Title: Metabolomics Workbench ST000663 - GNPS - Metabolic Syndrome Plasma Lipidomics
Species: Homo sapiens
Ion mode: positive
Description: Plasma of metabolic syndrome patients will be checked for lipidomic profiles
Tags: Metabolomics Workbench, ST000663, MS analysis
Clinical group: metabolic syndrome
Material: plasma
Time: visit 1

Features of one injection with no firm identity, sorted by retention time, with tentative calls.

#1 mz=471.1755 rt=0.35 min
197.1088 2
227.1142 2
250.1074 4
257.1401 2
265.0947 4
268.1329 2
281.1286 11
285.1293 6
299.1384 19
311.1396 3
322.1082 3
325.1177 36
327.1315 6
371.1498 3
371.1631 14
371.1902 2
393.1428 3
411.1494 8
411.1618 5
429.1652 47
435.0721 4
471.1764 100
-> Precursor loses C2H2O to 429.1652, C6H10O4 to 325.1177.

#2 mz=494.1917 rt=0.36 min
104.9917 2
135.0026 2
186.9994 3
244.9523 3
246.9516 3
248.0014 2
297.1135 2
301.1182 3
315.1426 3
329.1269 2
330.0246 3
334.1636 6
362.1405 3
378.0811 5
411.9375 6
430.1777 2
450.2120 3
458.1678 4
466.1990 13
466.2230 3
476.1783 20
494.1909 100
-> Precursor loses CO to 466.1990, CH2O2 + H2O to 430.1777. Tentative formulas, best first: C17H38NO11P2+ 0.09.

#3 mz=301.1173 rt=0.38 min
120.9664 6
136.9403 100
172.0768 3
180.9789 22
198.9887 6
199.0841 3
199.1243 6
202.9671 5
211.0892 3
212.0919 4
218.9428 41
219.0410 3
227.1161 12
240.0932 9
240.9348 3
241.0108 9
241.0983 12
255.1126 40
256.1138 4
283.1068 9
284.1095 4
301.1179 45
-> Precursor loses CH2O2 to 255.1126, C2H2O3 to 227.1161.

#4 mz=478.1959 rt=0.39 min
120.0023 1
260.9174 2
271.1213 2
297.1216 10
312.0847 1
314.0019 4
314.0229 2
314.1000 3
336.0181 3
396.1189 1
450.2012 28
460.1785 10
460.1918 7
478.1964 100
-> Tentative composition C26H28N3O6+. This scan alone may not settle the call. (p = 0.83).
Peak assignments: 297.1216 C14H19NO6+•; 396.1189 C20H18N3O6+ loss of C6H10; 450.2012 C25H28N3O5+ loss of CO; 478.1964 C26H28N3O6+ (precursor)

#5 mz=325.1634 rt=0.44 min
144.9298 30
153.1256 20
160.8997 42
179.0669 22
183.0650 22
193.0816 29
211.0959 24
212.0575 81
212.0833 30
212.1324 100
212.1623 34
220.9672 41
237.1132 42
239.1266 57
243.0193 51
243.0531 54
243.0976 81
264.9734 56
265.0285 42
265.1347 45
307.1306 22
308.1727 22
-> Tentative composition C15H26NaO6+. The call may need more than this one scan.

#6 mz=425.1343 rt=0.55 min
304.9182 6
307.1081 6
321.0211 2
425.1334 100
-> Tentative composition C22H26KO6+. This ion alone may not settle the call.

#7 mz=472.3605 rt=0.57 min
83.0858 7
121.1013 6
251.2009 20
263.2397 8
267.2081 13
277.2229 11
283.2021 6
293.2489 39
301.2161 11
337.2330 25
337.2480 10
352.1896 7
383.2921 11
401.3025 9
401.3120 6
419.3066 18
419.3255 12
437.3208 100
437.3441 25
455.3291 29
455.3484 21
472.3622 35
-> Tentative composition C26H50NO6+. This scan alone may not settle the call.

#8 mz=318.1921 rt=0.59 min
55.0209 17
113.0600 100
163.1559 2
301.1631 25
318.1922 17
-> Tentative formulas, best first: C15H28NO6+ 0.52. Under C15H28NO6+: fragment formulas: 301.1631 C15H25O6+, 113.0600 C6H9O2+.

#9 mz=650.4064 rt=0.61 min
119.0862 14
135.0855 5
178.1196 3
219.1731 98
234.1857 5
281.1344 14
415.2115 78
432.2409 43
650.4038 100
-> Small ions: 119.0862 C9H11+. Tentative formulas, best first: C39H56NO7+ 0.23.

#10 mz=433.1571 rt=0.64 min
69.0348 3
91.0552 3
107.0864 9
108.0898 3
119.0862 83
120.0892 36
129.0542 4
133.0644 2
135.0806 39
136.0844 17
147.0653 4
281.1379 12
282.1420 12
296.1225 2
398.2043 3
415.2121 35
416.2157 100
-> Small ions: 119.0862 C9H11+, 107.0864 C8H11+.

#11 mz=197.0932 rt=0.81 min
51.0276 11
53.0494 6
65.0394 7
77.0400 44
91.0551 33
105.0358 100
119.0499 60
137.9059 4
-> Small ions: 91.0551 C7H7+, 65.0394 C5H5+.

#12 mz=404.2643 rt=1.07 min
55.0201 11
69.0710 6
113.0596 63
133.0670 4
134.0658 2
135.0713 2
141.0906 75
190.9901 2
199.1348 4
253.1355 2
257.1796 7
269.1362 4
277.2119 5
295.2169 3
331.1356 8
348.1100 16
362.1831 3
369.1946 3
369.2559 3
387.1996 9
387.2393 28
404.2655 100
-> Precursor loses NH3 to 387.2393. Tentative formulas, best first: C20H38NO7+ 0.64. If right, neutral C20H34O7, [M+NH4]+. Under C20H38NO7+: fragments: 387.2393 C20H35O7+, 141.0906 C8H13O2+, 113.0596 C6H9O2+.

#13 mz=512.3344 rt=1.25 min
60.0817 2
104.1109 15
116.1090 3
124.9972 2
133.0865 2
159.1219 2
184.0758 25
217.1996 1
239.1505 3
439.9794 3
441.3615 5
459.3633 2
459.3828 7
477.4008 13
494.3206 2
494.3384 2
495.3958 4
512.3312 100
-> Small ions: 133.0865 C6H13O3+, 60.0817 C3H10N+.

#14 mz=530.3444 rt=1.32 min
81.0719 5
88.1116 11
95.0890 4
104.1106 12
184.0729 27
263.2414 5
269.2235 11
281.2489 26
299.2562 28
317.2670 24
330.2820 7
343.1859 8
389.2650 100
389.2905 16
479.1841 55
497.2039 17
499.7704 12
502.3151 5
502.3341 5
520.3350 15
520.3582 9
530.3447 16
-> Tentative composition C24H53NO9P+. This ion alone may not settle the call.

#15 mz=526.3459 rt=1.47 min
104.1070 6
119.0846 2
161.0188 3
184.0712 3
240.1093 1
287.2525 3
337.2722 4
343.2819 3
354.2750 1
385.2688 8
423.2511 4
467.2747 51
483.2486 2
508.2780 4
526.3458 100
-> Precursor loses C3H9N to 467.2747. Small ions: 104.1070 C5H14NO+.

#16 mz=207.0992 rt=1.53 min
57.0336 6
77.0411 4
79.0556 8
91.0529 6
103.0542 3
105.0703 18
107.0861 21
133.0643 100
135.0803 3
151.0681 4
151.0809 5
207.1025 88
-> Small ions: 107.0861 C8H11+, 57.0336 C3H5O+.

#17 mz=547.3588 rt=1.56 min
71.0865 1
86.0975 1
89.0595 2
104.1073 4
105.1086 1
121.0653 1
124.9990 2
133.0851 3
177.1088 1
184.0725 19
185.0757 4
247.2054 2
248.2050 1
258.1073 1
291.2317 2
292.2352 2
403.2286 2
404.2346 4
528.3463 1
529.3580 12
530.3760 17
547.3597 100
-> Small ions: 121.0653 C8H9O+, 104.1073 C5H14NO+, 89.0595 C4H9O2+, 86.0975 C5H12N+.

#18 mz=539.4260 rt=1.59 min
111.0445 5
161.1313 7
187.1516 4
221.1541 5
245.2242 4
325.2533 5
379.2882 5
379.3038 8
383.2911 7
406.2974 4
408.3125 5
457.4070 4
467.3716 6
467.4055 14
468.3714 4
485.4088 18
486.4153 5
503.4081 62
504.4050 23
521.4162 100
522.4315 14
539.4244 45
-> Precursor loses H2O to 521.4162, 2 H2O to 503.4081.

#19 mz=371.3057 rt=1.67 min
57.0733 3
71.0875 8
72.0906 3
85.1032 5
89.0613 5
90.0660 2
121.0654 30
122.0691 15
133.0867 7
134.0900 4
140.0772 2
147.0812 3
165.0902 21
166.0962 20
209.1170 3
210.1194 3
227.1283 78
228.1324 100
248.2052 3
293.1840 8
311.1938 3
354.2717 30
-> Small ions: 133.0867 C6H13O3+, 121.0654 C8H9O+.

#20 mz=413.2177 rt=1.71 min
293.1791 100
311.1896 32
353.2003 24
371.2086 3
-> Tentative formulas, best first: C22H29N4O4+ 0.26.

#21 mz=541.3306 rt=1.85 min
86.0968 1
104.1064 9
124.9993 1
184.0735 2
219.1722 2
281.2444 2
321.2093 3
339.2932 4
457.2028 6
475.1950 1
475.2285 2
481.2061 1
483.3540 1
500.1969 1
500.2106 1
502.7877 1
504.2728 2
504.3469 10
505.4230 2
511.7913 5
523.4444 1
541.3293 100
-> Small ions: 104.1064 C5H14NO+, 86.0968 C5H12N+.

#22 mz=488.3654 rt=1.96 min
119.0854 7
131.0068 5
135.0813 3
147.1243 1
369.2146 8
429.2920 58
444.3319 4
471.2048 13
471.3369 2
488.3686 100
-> Precursor loses C3H9N to 429.2920. Small ions: 135.0813 C9H11O+, 119.0854 C9H11+.
